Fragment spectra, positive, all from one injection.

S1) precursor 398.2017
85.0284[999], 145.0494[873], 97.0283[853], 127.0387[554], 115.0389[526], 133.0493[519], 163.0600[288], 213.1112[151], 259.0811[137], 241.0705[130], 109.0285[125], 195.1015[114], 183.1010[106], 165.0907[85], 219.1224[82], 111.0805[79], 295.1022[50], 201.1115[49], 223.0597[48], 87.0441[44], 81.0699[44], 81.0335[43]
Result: Tentatively C=C(C)CCOC1OC(COC2OCC(O)C(O)C2O)C(O)C(O)C1O or a related isomer (C16H28O10, [M+NH4]+). Likely class: Fatty Acyls. Estimated probability 0.52. Eluted at 1.7 min.
Structure candidates for C16H28O10 [M+NH4]+, most likely first: C=C(C)CCOC1OC(COC2OCC(O)C(O)C2O)C(O)C(O)C1O: 8%; C=C(C)CCOC1OC(COC2OC(CO)C(O)C2O)C(O)C(O)C1O: 5%; CCC=CCOC1OC(COC2OCC(O)C(O)C2O)C(O)C(O)C1O: 5%; none of these: 82%
Peak assignments: 295.1022: C11H19O9+; 219.1224: C10H19O5+; 213.1112: C11H17O4+; 201.1115: C10H17O4+; 195.1015: C11H15O3+; 183.1010: C10H15O3+; 165.0907: C10H13O2+; 163.0600: C6H11O5+; 145.0494: C6H9O4+; 133.0493: C5H9O4+; 127.0387: C6H7O3+; 115.0389: C5H7O3+; 111.0805: C7H11O+; 109.0285: C6H5O2+; 97.0283: C5H5O2+; 87.0441: C4H7O2+; 85.0284: C4H5O2+; 81.0699: C6H9+; 81.0335: C5H5O+

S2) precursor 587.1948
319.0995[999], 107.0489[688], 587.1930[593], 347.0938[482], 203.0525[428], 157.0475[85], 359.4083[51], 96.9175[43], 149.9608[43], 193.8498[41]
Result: Ion C24H36NaO15+, likely [M+Na]+ of C24H36O15; structure open. Likely class: Organooxygen compounds. This scan alone may not settle the call. Estimated probability 0.89. Eluted at 1.7 min.
Peak assignments: 587.1930: precursor; 347.0938: C12H20NaO10+; 319.0995: C11H20NaO9+; 203.0525: C6H12NaO6+; 157.0475: C5H10NaO4+; 107.0489: C7H7O+

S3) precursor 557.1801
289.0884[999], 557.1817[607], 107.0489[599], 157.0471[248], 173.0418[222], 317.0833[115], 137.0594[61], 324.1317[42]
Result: Formula candidates: C27H34NaO9S+ (96% of fragment height). Eluted at 1.7 min.

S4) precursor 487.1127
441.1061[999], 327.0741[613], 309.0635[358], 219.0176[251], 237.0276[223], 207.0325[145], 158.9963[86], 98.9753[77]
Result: Likely metal adduct ion. Estimated probability 0.55. Eluted at 1.8 min.

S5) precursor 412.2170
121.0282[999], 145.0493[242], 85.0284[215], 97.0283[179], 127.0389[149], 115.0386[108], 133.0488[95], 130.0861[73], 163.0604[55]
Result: Tentatively 3-Hexenylvicianoside, CCC=CCCOC1OC(COC2OCC(O)C(O)C2O)C(O)C(O)C1O or a related isomer (C17H30O10, [M+NH4]+). Estimated probability 0.61. Eluted at 1.9 min.
Peak assignments: 163.0604: C6H11O5+; 145.0493: C6H9O4+; 133.0488: C5H9O4+; 127.0389: C6H7O3+; 121.0282: C7H5O2+; 115.0386: C5H7O3+; 97.0283: C5H5O2+; 85.0284: C4H5O2+

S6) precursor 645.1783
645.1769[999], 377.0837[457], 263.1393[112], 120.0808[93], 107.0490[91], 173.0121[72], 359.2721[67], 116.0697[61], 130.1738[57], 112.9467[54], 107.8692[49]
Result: Small ions: 120.0808 C8H10N+, 116.0697 C5H10NO2+, 107.0490 C7H7O+. Possible markers: 120.0808 (phenylalanine immonium). Eluted at 2.0 min.

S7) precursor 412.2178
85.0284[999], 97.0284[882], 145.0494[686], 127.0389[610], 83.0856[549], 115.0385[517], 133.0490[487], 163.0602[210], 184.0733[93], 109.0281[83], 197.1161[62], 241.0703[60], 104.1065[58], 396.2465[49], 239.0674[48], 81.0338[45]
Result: [M+NH4]+ of C17H30O10; probably 3-Hexenylvicianoside, CCC=CCCOC1OC(COC2OCC(O)C(O)C2O)C(O)C(O)C1O or a near isomer. Likely class: Fatty Acyls. Estimated probability 0.75. Eluted at 2.3 min.
Structure candidates for C17H30O10 [M+NH4]+, most likely first: 3-Hexenylvicianoside, CCC=CCCOC1OC(COC2OCC(O)C(O)C2O)C(O)C(O)C1O: 40%; CCC=CCCOC1OC(COC2OC(CO)C(O)C2O)C(O)C(O)C1O: 9%; CCC=CCCOC1OC(COC2OCC(O)(CO)C2O)C(O)C(O)C1O: 4%; none of these: 47%
Peak assignments: 197.1161: C11H17O3+; 163.0602: C6H11O5+; 145.0494: C6H9O4+; 133.0490: C5H9O4+; 127.0389: C6H7O3+; 115.0385: C5H7O3+; 109.0281: C6H5O2+; 97.0284: C5H5O2+; 85.0284: C4H5O2+; 83.0856: C6H11+; 81.0338: C5H5O+

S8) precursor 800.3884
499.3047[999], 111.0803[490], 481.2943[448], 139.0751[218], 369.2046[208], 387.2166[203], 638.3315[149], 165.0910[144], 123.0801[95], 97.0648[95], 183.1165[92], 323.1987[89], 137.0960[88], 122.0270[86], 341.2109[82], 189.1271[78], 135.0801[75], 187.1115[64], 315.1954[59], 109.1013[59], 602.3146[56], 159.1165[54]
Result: Ion C39H62NO14S+, likely [M+H]+ of C39H61NO14S; structure open. Likely class: Steroids and steroid derivatives. Estimated probability 0.76. Eluted at 2.7 min.
Structure candidates for C39H61NO14S [M+H]+, most likely first: CC1(C)C(=O)C(OC2OC(CO)C(O)C(O)C2O)CC2C1=CCC1C2(C)C(=O)CC2(C)C(C(C)(O)C(=O)CC(SCC(N)C(=O)O)C(C)(C)O)C(O)CC12C (in silico): 14%; none of these: 86%
Peak assignments: 638.3315: C36H48NO9+; 499.3047: C30H43O6+; 481.2943: C30H41O5+; 387.2166: C23H31O5+; 369.2046: C23H29O4+; 341.2109: C22H29O3+; 323.1987: C22H27O2+; 315.1954: C20H27O3+; 189.1271: C13H17O+; 187.1115: C13H15O+; 183.1165: C14H15+; 165.0910: C10H13O2+; 159.1165: C12H15+; 139.0751: C8H11O2+; 137.0960: C9H13O+; 135.0801: C9H11O+; 123.0801: C8H11O+; 122.0270: C3H8NO2S+; 111.0803: C7H11O+; 109.1013: C8H13+; 97.0648: C6H9O+

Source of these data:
Sample origin: Cucumis melo and Bacillus subtilis
Mass spectrometer: Q Exactive
Preparation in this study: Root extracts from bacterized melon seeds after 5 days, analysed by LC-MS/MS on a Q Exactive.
Run details: time: 5 days; setting: root position: mitad; genotype: eps knockout; material: seed root
Dataset: Bacterized roots 3
MassIVE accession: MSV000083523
